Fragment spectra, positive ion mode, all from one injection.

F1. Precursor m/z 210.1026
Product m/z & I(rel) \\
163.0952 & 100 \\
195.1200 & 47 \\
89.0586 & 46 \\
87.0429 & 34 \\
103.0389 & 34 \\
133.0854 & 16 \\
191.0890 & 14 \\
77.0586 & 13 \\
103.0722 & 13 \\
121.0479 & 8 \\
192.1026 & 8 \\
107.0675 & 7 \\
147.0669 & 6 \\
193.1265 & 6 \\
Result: No confident match or formula. Eluted at 89 s.

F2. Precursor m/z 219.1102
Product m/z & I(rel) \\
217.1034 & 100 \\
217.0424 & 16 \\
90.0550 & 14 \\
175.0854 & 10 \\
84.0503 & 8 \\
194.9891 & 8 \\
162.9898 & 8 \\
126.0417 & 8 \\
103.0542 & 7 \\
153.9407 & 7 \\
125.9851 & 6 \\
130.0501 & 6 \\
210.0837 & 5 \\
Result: Low-mass fragments fit 130.0501 C5H8NO3+, 90.0550 C3H8NO2+. Eluted at 90 s.

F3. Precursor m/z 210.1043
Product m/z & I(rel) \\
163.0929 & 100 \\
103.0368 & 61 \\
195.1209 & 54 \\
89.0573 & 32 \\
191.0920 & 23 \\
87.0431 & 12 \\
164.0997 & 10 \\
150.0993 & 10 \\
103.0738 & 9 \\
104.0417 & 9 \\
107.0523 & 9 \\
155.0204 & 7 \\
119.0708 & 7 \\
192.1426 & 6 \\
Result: No confident match or formula. Eluted at 93 s.

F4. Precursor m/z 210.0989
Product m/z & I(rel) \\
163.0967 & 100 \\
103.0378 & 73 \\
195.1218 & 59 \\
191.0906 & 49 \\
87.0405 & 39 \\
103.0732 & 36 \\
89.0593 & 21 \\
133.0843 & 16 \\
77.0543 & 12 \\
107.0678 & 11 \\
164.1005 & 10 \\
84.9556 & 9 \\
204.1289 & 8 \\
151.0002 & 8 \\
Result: Low-mass fragments fit 89.0593 C4H9O2+. Possible markers: 89.0593 (polyethylene glycol unit). Eluted at 95 s.

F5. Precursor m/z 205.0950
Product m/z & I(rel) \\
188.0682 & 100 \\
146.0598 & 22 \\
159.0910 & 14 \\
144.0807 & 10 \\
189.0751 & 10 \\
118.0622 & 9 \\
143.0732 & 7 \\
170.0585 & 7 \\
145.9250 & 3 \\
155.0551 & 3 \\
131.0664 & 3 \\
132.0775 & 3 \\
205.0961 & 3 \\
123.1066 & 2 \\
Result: Losses from the precursor: NH3 to 188.0682. Low-mass fragments fit 159.0910 C10H11N2+. Candidate ion formulas, none certain: C9H12F3N2+, score 0.27. Eluted at 110 s.

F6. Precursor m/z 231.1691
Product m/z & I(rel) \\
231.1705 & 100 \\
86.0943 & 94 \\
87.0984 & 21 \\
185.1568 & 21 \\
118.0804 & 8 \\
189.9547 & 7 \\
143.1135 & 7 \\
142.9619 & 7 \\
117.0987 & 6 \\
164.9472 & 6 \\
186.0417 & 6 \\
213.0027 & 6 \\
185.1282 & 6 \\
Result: The ion is C11H23N2O3+. This scan alone may not settle the call. Some main peaks are unassigned, so the spectrum may be mixed. Eluted at 112 s.

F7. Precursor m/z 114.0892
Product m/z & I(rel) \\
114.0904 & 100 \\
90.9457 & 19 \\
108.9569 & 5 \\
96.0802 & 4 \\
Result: Likely formula C6H11NO ([M+H]+, ion C6H12NO+). Eluted at 112 s.

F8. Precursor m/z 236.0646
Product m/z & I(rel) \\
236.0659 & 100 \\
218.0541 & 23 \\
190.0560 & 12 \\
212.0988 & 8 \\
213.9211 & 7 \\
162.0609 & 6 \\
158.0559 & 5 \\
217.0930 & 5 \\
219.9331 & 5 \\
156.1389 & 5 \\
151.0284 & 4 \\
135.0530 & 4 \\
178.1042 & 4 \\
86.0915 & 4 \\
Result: Losses from the precursor: H2O to 218.0541. Eluted at 114 s.

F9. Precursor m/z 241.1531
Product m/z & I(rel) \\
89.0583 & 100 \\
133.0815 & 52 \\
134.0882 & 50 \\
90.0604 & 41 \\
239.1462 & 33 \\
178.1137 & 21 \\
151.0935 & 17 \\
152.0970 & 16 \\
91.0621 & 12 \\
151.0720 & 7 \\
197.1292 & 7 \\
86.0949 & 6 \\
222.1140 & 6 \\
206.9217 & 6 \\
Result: Best ion formula, uncertain: C12H21N2O3+. This scan alone may not settle the call. Eluted at 128 s.

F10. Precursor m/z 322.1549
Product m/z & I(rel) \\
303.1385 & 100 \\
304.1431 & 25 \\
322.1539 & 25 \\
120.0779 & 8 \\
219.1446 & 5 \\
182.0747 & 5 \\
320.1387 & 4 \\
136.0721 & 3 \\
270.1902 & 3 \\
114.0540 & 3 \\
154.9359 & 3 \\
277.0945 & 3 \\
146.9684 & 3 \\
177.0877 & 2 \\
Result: Best ion formula, uncertain: C19H20N3O2+. This scan alone may not settle the call. Eluted at 131 s.

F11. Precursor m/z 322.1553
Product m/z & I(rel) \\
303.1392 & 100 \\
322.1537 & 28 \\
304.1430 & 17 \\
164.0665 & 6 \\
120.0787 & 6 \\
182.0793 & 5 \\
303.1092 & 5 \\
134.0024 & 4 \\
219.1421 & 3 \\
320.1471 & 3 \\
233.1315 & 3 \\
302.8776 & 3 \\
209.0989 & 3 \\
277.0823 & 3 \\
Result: Best ion formula, uncertain: C19H20N3O2+. This scan alone may not settle the call. Eluted at 132 s.

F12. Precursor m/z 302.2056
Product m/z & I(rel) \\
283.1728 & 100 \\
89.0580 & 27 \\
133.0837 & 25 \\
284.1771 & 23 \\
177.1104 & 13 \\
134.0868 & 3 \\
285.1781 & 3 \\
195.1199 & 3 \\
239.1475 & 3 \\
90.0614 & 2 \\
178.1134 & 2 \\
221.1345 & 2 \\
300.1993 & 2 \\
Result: Likely magnesium adduct ion: MgC16H31O2Na+. Confidence 0.53. Eluted at 137 s.

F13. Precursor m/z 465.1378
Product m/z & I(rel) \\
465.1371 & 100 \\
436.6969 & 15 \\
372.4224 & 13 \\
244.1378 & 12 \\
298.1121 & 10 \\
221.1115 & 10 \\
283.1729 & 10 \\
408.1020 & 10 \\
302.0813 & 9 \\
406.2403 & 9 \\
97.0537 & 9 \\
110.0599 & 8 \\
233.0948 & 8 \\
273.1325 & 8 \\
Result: Best ion formula, uncertain: C20H26NaO11+. This scan alone may not settle the call. Eluted at 138 s.

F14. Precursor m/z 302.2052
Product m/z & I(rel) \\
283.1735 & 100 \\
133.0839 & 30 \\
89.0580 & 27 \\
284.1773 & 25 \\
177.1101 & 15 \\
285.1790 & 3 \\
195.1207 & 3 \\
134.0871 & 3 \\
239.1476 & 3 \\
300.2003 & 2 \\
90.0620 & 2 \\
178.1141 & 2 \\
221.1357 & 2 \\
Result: Likely magnesium adduct ion: MgC16H31O2Na+. Confidence 0.53. Eluted at 138 s.

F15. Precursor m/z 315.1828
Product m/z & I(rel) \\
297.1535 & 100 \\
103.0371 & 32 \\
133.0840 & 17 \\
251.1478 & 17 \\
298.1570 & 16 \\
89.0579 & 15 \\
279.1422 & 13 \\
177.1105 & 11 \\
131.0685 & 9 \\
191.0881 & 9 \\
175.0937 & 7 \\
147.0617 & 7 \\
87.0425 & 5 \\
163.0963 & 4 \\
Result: Likely magnesium adduct ion: MgC15H31O3S+. Confidence 0.50. Eluted at 138 s.

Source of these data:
Sample origin: Homo sapiens
Instrument: maXis impact HD
Material: stool (fecal swab)
Method: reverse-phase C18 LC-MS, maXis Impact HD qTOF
Extract: 90% ethanol-water
Project: American Gut Phase 1 - Metabolomics
